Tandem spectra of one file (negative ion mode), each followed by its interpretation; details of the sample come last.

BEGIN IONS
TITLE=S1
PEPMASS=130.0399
130.0399 100 precursor
65.0133 33 C3HN2- (loss of C4H3N)
89.0133 19
103.0288 5
88.0180 3
95.9325 3
79.9930 3
92.0573 3
52.9301 2
END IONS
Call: Best ion formula, uncertain: C7H4N3-. Elutes at 16.5 min. Energy setting: 35.

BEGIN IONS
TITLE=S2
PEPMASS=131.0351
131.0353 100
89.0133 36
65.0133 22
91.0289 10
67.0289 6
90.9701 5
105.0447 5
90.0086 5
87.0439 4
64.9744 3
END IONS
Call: Possibly a dimer of the ion at 65.0133. Losses from the precursor: CO2 to 87.0439. Fragments with one fitting formula: 87.0439 C4H7O2-, 67.0289 C3H3N2-. No confident formula. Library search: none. Elutes at 16.5 min. Energy setting: 35.

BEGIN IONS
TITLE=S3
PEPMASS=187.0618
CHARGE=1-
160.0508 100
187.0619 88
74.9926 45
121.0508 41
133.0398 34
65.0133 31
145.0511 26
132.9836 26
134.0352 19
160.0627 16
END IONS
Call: No confident formula. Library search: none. Elutes at 16.8 min. Energy setting: 35.

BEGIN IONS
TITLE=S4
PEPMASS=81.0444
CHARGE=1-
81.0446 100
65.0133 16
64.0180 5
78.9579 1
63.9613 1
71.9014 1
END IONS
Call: Losses from the precursor: NH3 to 64.0180. Fragments with one fitting formula: 64.0180 C4H2N-. No confident formula. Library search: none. Elutes at 17.1 min. Energy setting: 35.

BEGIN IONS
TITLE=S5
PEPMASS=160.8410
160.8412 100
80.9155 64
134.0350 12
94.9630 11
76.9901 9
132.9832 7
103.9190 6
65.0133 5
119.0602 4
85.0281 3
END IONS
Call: No confident formula. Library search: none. Elutes at 17.3 min. Energy setting: 35.

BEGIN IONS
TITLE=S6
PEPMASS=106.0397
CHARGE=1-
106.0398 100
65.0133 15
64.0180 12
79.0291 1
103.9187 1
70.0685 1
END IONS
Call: Fragments with one fitting formula: 79.0291 C4H3N2-, 64.0180 C4H2N-. No confident formula. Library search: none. Elutes at 17.7 min. Energy setting: 35.

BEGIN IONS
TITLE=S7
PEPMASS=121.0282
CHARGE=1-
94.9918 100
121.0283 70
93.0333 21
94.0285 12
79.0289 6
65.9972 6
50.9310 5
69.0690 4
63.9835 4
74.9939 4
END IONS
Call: Fragments with one fitting formula: 79.0289 C4H3N2-. No confident formula. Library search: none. The spectrum may be mixed. Elutes at 18.1 min. Energy setting: 35.

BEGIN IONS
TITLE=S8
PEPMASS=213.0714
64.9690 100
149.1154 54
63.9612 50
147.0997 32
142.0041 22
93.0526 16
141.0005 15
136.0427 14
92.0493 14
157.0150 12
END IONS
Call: No confident formula. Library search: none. The spectrum may be mixed. Elutes at 18.1 min. Energy setting: 35.

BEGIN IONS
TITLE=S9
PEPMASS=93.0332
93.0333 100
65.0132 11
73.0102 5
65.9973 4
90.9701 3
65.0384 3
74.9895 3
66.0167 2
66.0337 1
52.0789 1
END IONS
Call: Losses from the precursor: CO to 65.0384. Fragments with one fitting formula: 65.0384 C5H5-. No confident formula. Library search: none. Elutes at 18.2 min. Energy setting: 35.

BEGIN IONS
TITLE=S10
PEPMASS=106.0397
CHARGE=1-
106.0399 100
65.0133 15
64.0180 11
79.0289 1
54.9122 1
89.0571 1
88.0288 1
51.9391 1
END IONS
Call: Fragments with one fitting formula: 79.0289 C4H3N2-, 64.0180 C4H2N-. No confident formula. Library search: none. Elutes at 18.5 min. Energy setting: 35.

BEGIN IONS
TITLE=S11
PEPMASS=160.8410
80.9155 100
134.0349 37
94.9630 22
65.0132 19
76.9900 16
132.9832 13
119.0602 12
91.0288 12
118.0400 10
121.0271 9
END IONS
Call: No confident formula. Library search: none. Elutes at 18.6 min. Energy setting: 35.

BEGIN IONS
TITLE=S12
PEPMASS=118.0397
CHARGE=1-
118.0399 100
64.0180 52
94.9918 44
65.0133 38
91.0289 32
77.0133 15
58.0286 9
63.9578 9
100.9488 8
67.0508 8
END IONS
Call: Losses from the precursor: HCN to 91.0289. Fragments with one fitting formula: 91.0289 C5H3N2-, 64.0180 C4H2N-. No confident formula. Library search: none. Elutes at 18.7 min. Energy setting: 35.

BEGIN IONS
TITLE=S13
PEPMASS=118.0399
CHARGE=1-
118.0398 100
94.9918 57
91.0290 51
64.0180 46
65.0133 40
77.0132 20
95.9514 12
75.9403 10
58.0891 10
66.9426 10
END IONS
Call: Losses from the precursor: HCN to 91.0290. Fragments with one fitting formula: 91.0290 C5H3N2-, 64.0180 C4H2N-. No confident formula. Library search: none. Elutes at 19.9 min. Energy setting: 35.

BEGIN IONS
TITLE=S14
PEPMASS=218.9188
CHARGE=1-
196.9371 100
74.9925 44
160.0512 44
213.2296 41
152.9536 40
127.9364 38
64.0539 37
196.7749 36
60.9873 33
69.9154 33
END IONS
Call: Reads as inorganic or metal-containing ion. Elutes at 20.2 min. Energy setting: 35.

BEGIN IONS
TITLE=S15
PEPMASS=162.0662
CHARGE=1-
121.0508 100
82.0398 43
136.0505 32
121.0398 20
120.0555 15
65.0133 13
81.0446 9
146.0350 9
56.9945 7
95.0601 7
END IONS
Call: Losses from the precursor: C2H2O to 120.0555. Fragments with one fitting formula: 95.0601 C5H7N2-, 82.0398 C3H4N3-, 81.0446 C4H5N2-. No confident formula. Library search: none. Elutes at 20.3 min. Energy setting: 35.

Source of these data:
Mass spectrometer: Q Exactive
Method: HILIC negative mode DDA
Time: 96 hours
Dose: 90 nM
Latitude and longitude as deposited: 48.15 N, 123.01 W
Material: marine particulate matter on filter
Setting: Puget Sound seawater, 8 m depth, summer
Treatment: 13C7,15N-labelled homarine
Title: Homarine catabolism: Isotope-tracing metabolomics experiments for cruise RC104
